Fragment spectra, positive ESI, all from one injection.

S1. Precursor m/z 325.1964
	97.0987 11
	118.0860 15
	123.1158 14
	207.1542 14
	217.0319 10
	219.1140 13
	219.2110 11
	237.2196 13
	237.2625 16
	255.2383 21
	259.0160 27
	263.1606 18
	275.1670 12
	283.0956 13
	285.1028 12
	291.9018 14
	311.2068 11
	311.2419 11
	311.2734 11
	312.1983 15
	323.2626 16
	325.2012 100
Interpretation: Best ion formula, uncertain: C16H30NaO5+. Another ion of the same compound would help confirm this. Much of the strong signal is not assigned to this ion. RT = 6.8 min

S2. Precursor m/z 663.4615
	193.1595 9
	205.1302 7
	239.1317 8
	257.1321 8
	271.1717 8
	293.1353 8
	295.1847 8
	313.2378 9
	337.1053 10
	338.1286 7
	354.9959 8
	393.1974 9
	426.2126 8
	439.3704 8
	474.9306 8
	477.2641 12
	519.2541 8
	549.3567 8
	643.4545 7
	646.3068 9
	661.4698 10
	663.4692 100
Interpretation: Best ion formula, uncertain: C33H68NaO11+. Another ion of the same compound would help confirm this. RT = 6.8 min

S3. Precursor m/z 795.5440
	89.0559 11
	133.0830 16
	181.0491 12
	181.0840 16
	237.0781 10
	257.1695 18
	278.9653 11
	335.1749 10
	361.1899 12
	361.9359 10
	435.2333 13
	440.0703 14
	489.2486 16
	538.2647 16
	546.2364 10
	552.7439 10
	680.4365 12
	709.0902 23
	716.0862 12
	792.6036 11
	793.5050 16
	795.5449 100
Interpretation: Best ion formula, uncertain: C39H80NaO14+. A better scan would help confirm this. RT = 6.9 min

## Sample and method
Organism or sample type: Homo sapiens
Acquired on: maXis
Time: Week 5
Material: skin swab, lower back
Method: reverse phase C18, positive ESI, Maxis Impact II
Clinical group: healthy
Dataset: Lululemon clothes study
